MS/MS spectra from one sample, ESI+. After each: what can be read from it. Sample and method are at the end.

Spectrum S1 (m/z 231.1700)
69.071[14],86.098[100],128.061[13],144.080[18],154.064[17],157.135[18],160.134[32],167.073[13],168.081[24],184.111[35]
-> Best ion formula, uncertain: C11H23N2O3+. Some main peaks are unassigned, so the spectrum may be mixed. It comes off at 10.5 min.

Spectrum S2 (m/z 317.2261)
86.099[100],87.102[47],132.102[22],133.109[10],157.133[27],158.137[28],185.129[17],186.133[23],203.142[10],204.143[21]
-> Best ion formula, uncertain: C15H30N3O4+. The selected precursor is its M+1 isotope peak. It comes off at 10.5 min.

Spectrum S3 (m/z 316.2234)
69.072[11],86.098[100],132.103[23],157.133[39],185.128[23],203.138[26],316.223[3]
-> Ion formula C15H30N3O4+; adduct and structure open. A better scan would help confirm this. It comes off at 10.5 min.

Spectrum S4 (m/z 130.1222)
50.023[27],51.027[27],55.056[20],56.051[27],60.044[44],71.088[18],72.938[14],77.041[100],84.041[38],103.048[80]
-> C7H16NO+; most likely C7H15NO as [M+H]+. No structure assigned. Some main peaks are unassigned, so the spectrum may be mixed. It comes off at 10.5 min.

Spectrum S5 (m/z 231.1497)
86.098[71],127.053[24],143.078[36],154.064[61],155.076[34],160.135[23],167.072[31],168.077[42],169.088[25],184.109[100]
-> Best ion formula, uncertain: C14H19N2O+. Some main peaks are unassigned, so the spectrum may be mixed. It comes off at 10.5 min.

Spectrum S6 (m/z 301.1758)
69.072[27],70.067[100],86.098[96] "C5H12N+",116.072[90] "C5H10NO2+",153.068[10],158.117[93] "C8H16NO2+",169.083[15] "C4H13N2O5+",188.129[28] "C9H18NO3+",229.097[15] "C10H15NO5+•",255.135[19] "C12H19N2O4+ loss of C2H6O"
-> C14H25N2O5+; most likely C14H24N2O5 as [M+H]+. No structure assigned. Likely class: Carboxylic acids and derivatives. It comes off at 10.5 min.
Chance of each structure for C14H24N2O5 [M+H]+: CCC(C)C(NC(=O)C(C)O)C(=O)N1CCCC1C(=O)O (in silico) (14%); none of these (86%)

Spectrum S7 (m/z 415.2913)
72.083[13],86.098[100],173.125[20],185.166[78] "C10H21N2O+",199.180[25] "C11H23N2O+",201.124[17] "C9H17N2O3+",203.139[54] "C9H19N2O3+",213.162[38] "C11H21N2O2+",227.174[20] "C12H23N2O2+",326.240[10]
-> C20H39N4O5+; most likely C20H38N4O5 as [M+H]+. No structure assigned. It comes off at 10.5 min.

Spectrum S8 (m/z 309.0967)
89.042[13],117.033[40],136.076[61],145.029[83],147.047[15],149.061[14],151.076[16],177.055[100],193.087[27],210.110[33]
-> Losses from the precursor: C5H8O4 to 177.055. It comes off at 10.5 min.

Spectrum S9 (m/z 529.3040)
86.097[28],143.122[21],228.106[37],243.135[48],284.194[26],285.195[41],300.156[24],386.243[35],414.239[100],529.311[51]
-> C24H42N5O8+; most likely C24H41N5O8 as [M+H]+. No structure assigned. The selected precursor is its M+1 isotope peak. It comes off at 10.5 min.

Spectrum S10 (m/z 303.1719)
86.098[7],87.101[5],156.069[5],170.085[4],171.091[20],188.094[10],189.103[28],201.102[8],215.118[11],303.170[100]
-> Reads as calcium adduct ion (CaC14H28N2ONa+). It comes off at 10.6 min.

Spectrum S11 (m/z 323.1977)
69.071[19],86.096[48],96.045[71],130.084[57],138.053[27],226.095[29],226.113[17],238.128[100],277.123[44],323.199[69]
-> Ion formula C17H27N2O4+; adduct and structure open. A better scan would help confirm this. It comes off at 10.6 min.

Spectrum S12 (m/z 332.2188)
60.047[10],69.072[14],86.098[100] "C5H12N+",128.108[4] "C7H14NO+",132.103[33] "C6H14NO2+",173.129[59] "C8H17N2O2+",183.114[4],201.124[38] "C9H17N2O3+",219.135[67] "C9H19N2O4+",314.211[5]
-> [M+H]+ of C15H29N3O5; a weak lead is Leu-Ser-Ile, CCC(C)C(NC(=O)C(CO)NC(=O)C(N)CC(C)C)C(=O)O or something close to it. It comes off at 10.6 min.
Chance of each structure for C15H29N3O5 [M+H]+: Ile-Ser-Ile, CCC(C)C(N)C(=O)NC(CO)C(=O)NC(C(=O)O)C(C)CC (11%); Leu-Ser-Leu, CC(C)CC(N)C(=O)NC(CO)C(=O)NC(CC(C)C)C(=O)O (6%); Ile-Ser-Leu, CCC(C)C(N)C(=O)NC(CO)C(=O)NC(CC(C)C)C(=O)O (4%); Leu-Ser-Ile, CCC(C)C(NC(=O)C(CO)NC(=O)C(N)CC(C)C)C(=O)O (4%); none of these (75%)

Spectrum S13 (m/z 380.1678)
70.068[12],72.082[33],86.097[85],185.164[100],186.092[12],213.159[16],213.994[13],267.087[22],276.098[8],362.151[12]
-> Small ions: 86.097 C5H12N+. It comes off at 10.6 min.

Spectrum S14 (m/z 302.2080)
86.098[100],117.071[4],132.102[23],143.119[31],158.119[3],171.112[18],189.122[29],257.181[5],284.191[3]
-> Best ion formula, uncertain: C14H28N3O4+. The call may need more than this one scan. It comes off at 10.6 min.

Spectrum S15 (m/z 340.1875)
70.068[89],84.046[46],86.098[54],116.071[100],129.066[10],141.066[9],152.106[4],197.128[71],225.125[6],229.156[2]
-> [M+H]+ of C16H25N3O5; a weak lead is CCC(C)C(NC(=O)C1CCC(=O)N1)C(=O)N1CCCC1C(=O)O or something close to it. It comes off at 10.6 min.

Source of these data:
Source given for the study: vinegar
MS platform: Agilent 5977B,  TripleTOF5600
Material: commercial vinegar
Title: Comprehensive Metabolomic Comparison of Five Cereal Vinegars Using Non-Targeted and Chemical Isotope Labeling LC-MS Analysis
Keywords: GC-MS, LC-MS
